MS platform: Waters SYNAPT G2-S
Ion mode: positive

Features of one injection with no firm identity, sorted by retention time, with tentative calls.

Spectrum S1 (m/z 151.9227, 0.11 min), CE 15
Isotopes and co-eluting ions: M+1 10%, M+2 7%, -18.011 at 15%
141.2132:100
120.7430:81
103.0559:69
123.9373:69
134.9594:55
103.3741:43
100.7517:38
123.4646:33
Likely inorganic or metal-containing ion. A better scan would help confirm this.

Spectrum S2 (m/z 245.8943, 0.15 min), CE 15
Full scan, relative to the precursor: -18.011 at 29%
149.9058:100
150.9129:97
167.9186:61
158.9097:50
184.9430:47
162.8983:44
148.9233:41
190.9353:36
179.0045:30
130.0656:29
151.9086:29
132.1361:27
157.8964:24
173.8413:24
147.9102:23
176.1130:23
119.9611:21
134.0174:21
Likely inorganic or metal-containing ion. A better scan would help confirm this.

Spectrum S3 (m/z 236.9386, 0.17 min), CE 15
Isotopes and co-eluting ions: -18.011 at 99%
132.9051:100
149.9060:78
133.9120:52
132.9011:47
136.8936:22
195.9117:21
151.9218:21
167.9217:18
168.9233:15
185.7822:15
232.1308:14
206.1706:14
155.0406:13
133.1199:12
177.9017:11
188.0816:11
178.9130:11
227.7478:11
Likely inorganic or metal-containing ion. A better scan would help confirm this.

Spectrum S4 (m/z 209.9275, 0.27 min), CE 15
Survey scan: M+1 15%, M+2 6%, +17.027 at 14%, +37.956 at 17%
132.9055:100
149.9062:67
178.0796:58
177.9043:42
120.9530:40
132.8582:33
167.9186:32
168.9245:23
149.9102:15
Likely inorganic or metal-containing ion. A better scan would help confirm this.

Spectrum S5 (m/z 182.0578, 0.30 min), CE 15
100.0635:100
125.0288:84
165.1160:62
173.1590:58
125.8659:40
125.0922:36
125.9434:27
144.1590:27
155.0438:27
Ion formula probably C7H13KNO2+. Another ion of the same compound would help confirm this. Much of the strong signal is not assigned to this ion. The spectrum may be mixed.

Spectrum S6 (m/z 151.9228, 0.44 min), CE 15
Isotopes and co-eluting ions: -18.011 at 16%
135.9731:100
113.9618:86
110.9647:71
Likely inorganic or metal-containing ion. A better scan would help confirm this.

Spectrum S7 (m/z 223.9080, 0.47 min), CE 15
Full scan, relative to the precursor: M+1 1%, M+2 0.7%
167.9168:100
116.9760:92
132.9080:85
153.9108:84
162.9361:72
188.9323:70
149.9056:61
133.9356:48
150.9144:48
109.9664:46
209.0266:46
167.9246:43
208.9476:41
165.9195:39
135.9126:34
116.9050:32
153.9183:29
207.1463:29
Likely inorganic or metal-containing ion. A better scan would help confirm this.

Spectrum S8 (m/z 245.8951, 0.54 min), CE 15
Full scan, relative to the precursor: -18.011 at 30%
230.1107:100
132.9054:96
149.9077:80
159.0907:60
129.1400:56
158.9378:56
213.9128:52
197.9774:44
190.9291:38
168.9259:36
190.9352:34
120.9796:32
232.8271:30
Likely inorganic or metal-containing ion. A better scan would help confirm this.

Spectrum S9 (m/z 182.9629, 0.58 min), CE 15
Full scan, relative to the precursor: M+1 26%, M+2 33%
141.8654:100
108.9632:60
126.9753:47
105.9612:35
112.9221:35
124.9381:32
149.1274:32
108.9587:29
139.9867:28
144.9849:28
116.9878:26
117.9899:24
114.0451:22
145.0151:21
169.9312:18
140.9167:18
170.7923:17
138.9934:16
Mass differences fit C3H6 to 140.9167, C2H2O3 to 108.9632.

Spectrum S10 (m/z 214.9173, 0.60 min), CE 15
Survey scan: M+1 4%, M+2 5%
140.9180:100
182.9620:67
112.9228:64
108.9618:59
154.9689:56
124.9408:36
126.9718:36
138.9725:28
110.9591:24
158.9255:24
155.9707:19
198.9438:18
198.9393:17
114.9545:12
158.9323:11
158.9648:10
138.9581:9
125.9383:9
Likely inorganic or metal-containing ion.

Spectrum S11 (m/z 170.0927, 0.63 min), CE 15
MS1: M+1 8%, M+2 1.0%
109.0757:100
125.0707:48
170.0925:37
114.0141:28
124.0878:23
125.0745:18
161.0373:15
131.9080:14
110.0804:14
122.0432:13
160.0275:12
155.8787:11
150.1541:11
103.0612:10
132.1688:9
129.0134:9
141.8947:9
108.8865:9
Ion C7H12N3O2+, likely [M+H]+ of C7H11N3O2; structure open.
Peaks: 170.0925 precursor; 125.0707 C6H9N2O+; 124.0878 C6H10N3+; 109.0757 C6H9N2+
Ranked candidates for C7H11N3O2 [M+H]+: Ipronidazole, CC(C)c1ncc([N+](=O)[O-])n1C (0.34); 1-Methyl-L-histidine, Cn1cnc(CC(N)C(=O)O)c1 (0.09); 3-methylhistidine, Cn1cncc1CC(N)C(=O)O (0.04); not listed (0.53)

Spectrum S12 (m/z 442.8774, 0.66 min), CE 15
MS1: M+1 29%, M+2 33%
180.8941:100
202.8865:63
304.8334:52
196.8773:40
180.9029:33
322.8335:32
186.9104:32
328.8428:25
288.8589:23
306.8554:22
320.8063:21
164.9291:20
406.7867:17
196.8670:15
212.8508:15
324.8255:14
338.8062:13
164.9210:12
Likely inorganic or metal-containing ion.

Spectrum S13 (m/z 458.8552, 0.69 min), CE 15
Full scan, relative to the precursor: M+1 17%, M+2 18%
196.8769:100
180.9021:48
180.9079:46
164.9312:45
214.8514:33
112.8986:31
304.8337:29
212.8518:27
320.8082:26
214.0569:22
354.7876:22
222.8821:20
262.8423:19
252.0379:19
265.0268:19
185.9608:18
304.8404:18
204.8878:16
Likely inorganic or metal-containing ion. A better scan would help confirm this.

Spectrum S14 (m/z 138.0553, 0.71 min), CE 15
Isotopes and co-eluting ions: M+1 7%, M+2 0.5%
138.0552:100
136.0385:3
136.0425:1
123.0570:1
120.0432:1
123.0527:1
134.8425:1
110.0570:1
The ion is C7H8NO2+. A better scan would help confirm this.

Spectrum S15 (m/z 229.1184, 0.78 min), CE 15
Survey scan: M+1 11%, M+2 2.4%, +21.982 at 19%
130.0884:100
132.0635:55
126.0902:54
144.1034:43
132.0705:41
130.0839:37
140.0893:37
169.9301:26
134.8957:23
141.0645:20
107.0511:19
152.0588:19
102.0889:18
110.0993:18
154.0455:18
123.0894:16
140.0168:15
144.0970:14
Ion formula probably C10H17N2O4+. A better scan would help confirm this. Much of the strong signal is not assigned to this ion.

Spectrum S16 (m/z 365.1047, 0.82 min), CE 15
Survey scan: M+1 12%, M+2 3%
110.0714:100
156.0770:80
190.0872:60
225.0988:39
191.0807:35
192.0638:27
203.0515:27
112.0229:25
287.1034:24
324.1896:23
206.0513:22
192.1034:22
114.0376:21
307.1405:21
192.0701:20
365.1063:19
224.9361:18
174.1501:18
Ion formula probably C12H22NaO11+. The call may need more than this one scan. Much of the strong signal is not assigned to this ion.

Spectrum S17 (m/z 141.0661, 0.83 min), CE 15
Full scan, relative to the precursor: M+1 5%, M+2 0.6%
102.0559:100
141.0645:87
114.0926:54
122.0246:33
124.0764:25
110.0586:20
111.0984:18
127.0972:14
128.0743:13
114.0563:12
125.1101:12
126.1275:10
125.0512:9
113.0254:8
The ion is C6H9N2O2+. A better scan would help confirm this.

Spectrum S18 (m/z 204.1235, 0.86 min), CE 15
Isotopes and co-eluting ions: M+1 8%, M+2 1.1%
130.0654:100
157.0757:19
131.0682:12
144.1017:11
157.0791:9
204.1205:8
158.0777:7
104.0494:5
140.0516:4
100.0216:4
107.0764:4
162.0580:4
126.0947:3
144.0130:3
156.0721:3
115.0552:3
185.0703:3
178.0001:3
Ion formula probably C9H18NO4+. A better scan would help confirm this.

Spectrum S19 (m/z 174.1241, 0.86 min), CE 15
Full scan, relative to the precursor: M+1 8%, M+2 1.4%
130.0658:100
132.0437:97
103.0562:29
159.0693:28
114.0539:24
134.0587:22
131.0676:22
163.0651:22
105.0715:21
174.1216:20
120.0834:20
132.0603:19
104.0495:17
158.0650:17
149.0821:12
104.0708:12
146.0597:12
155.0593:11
By mass alone: 104.0708 C4H10NO2+.

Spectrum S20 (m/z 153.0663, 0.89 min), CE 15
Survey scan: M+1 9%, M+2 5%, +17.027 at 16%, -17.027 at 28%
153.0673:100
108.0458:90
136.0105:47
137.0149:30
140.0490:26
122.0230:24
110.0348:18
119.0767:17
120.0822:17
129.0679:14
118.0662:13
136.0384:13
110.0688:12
The ion is C7H9N2O2+. A better scan would help confirm this.

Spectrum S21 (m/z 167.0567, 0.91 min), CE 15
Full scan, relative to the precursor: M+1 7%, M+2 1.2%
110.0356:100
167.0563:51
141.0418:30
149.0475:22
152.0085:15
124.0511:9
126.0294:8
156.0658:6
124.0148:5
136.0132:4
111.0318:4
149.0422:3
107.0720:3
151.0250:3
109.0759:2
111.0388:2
[M+H]+ of C6H6N4O2; best candidate, uncertain: 1-Methylxanthine, Cn1c(=O)[nH]c2nc[nH]c2c1=O. Class: Imidazopyrimidines.
Peaks: 167.0563 precursor; 141.0418 C4H5N4O2+; 126.0294 C4H4N3O2+; 124.0511 C5H6N3O+; 124.0148 C4H2N3O2+; 110.0356 C4H4N3O+
Ranked candidates for C6H6N4O2 [M+H]+: 1-Methylxanthine, Cn1c(=O)[nH]c2nc[nH]c2c1=O (0.63); 3-imino-5-methylpyrrolo[3,4-c]pyrazole-4,6-diol, Cn1c(O)c2c(c1O)C(=N)N=N2 (0.05); not listed (0.32)

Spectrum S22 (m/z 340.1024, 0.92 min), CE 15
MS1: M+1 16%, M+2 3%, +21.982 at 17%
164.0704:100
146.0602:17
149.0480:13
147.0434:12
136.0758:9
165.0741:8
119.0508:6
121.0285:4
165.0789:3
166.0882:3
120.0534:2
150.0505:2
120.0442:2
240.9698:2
Ion C15H18NO8+, likely [M+H]+ of C15H17NO8; structure open. Class: Organooxygen compounds.
Peaks: 164.0704 C9H10NO2+; 147.0434 C9H7O2+; 146.0602 C9H8NO+; 136.0758 C8H10NO+

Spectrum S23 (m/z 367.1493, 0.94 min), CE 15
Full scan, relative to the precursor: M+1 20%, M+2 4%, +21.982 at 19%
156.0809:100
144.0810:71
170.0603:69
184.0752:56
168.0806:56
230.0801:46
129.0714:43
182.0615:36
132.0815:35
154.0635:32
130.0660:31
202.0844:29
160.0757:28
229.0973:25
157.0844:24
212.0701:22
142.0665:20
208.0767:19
Formula candidates: C17H23N2O7+ (92% of fragment height). By mass alone: 156.0809 C11H10N+, 144.0810 C10H10N+, 132.0815 C9H10N+, 130.0660 C9H8N+. Possible markers: 130.0660 (indole methylene).

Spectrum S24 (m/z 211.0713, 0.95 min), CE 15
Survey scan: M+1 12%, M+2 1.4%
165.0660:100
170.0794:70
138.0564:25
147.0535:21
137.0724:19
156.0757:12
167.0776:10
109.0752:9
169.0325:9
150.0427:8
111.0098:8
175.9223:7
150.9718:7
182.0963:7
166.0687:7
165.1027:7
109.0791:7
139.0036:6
Ion C9H11N2O4+, likely [M+H]+ of C9H10N2O4; structure open. Class: Carboxylic acids and derivatives.
Peaks: 165.0660 C8H9N2O2+; 138.0564 C7H8NO2+; 137.0724 C7H9N2O+; 109.0752 C6H9N2+
Ranked candidates for C9H10N2O4 [M+H]+: 2-[(1-methyl-6-oxopyridine-3-carbonyl)amino]acetic acid, Cn1cc(C(=O)NCC(=O)O)ccc1=O (0.13); not listed (0.87)

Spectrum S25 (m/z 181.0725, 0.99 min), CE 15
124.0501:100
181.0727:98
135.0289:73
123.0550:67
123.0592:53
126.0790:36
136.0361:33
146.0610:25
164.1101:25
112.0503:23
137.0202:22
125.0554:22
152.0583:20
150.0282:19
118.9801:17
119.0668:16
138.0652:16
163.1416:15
Ion formula probably C7H9N4O2+. A better scan would help confirm this.
